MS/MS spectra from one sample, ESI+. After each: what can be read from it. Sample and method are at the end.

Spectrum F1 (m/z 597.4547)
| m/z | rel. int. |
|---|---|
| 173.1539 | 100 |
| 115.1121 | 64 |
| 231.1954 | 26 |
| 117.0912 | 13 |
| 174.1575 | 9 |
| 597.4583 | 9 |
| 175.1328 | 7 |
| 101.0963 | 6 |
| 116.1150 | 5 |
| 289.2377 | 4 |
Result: C31H65O10+; most likely C31H64O10 as [M+H]+. No structure assigned. Class: Organooxygen compounds. Estimated probability 0.87. RT = 6.6 min.
Chance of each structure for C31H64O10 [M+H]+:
- CCCCOC(C)COC(C)COC(C)COC(C)COC(C)COC(C)COC(C)COC(C)COC(C)CO, p=0.16
- CCCCOCC(C)OCC(C)OCC(C)OCC(C)OCC(C)OCC(C)OCC(C)OCC(C)OCC(C)O, p=0.15
- something else, p=0.69
Fragment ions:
- m/z 101.0963 C6H13O+
- m/z 115.1121 C7H15O+
- m/z 117.0912 C6H13O2+
- m/z 173.1539 C10H21O2+
- m/z 175.1328 C9H19O3+
- m/z 231.1954 C13H27O3+
- m/z 289.2377 C16H33O4+
- m/z 597.4583 C31H65O10+ precursor

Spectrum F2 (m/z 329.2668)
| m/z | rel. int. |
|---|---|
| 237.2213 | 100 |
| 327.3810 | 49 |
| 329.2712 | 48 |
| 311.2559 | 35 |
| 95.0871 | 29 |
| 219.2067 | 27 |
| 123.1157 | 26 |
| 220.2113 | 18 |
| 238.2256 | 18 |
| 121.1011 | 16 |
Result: Best ion formula, uncertain: C19H37O4+. Some main peaks are unassigned, so the spectrum may be mixed. RT = 6.6 min

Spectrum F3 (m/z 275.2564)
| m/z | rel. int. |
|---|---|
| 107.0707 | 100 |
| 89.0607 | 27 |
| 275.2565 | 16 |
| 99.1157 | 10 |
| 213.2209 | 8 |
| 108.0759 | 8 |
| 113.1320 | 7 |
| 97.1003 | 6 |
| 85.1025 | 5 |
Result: [M+H]+ of C16H34O3; probably 2-(2-dodecoxyethoxy)ethanol, CCCCCCCCCCCCOCCOCCO or a near isomer. Class: Organooxygen compounds. Estimated probability 0.77. RT = 6.7 min.
Chance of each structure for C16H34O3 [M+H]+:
- 2-(2-dodecoxyethoxy)ethanol, CCCCCCCCCCCCOCCOCCO, p=0.77
- something else, p=0.23
Fragment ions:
- m/z 85.1025 C6H13+
- m/z 97.1003 C7H13+
- m/z 99.1157 C7H15+
- m/z 107.0707 C4H11O3+
- m/z 113.1320 C8H17+
- m/z 213.2209 C14H29O+ loss of C2H6O2
- m/z 275.2565 C16H35O3+ precursor

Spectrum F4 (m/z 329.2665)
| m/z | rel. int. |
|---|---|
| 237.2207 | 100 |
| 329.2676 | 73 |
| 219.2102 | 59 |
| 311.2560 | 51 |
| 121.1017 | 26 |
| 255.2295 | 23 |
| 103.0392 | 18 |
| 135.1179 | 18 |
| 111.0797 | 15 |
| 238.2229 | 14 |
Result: Likely the lipid MG 16:1 (C19H36O4, [M+H]+). Estimated probability 0.75. RT = 6.7 min.
Fragment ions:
- m/z 103.0392 C4H7O3+
- m/z 111.0797 C7H11O+
- m/z 121.1017 C9H13+
- m/z 135.1179 C10H15+
- m/z 219.2102 C16H27+
- m/z 237.2207 C16H29O+ loss of C3H8O3
- m/z 255.2295 C16H31O2+ loss of C3H6O2
- m/z 311.2560 C19H35O3+ loss of H2O
- m/z 329.2676 C19H37O4+ precursor

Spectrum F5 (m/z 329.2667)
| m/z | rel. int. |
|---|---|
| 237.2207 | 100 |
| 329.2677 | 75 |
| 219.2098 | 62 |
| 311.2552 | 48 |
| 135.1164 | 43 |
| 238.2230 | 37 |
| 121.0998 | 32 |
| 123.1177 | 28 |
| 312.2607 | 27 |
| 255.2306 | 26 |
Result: Likely the lipid MG 16:1 (C19H36O4, [M+H]+). Estimated probability 0.73. RT = 6.7 min.
Fragment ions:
- m/z 121.0998 C9H13+
- m/z 123.1177 C9H15+
- m/z 135.1164 C10H15+
- m/z 219.2098 C16H27+
- m/z 237.2207 C16H29O+ loss of C3H8O3
- m/z 255.2306 C16H31O2+ loss of C3H6O2
- m/z 311.2552 C19H35O3+ loss of H2O
- m/z 329.2677 C19H37O4+ precursor

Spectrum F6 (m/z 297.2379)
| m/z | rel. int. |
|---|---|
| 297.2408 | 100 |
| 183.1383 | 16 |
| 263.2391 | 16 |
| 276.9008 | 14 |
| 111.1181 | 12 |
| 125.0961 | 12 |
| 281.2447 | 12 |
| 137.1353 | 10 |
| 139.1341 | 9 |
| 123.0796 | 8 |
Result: Best ion formula, uncertain: C16H34NaO3+. Another ion of the same compound would help confirm this. RT = 6.8 min

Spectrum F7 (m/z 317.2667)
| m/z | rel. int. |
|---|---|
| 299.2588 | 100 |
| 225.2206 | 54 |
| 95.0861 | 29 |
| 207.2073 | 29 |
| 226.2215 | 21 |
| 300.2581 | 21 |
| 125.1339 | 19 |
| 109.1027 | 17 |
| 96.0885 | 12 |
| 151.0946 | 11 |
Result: C18H37O4+; most likely C18H36O4 as [M+H]+. No structure assigned. Estimated probability 0.81. RT = 6.8 min.
Fragment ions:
- m/z 95.0861 C7H11+
- m/z 109.1027 C8H13+
- m/z 125.1339 C9H17+
- m/z 225.2206 C15H29O+ loss of C3H8O3
- m/z 299.2588 C18H35O3+ loss of H2O

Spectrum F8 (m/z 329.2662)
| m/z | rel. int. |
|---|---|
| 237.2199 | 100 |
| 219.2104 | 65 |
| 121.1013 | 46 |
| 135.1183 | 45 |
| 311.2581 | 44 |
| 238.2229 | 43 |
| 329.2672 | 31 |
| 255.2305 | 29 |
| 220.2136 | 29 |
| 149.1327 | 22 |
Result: C19H37O4+; most likely C19H36O4 as [M+H]+. No structure assigned. Estimated probability 0.84. RT = 6.8 min.
Fragment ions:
- m/z 121.1013 C9H13+
- m/z 135.1183 C10H15+
- m/z 149.1327 C11H17+
- m/z 219.2104 C16H27+
- m/z 237.2199 C16H29O+ loss of C3H8O3
- m/z 255.2305 C16H31O2+ loss of C3H6O2
- m/z 311.2581 C19H35O3+ loss of H2O
- m/z 329.2672 C19H37O4+ precursor

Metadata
Organism or sample type: Homo sapiens
MS platform: maXis
Preparation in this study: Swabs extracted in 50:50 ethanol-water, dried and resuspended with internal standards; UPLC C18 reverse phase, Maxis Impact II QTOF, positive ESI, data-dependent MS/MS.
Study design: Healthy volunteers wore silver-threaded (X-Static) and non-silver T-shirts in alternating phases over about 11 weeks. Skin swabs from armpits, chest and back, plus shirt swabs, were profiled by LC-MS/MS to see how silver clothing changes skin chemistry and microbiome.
Material: skin swab, armpit
Clinical group: healthy
Time: Week 3
Method: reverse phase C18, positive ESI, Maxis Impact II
Dataset: Lululemon clothes study
Keywords: clothes, beauty
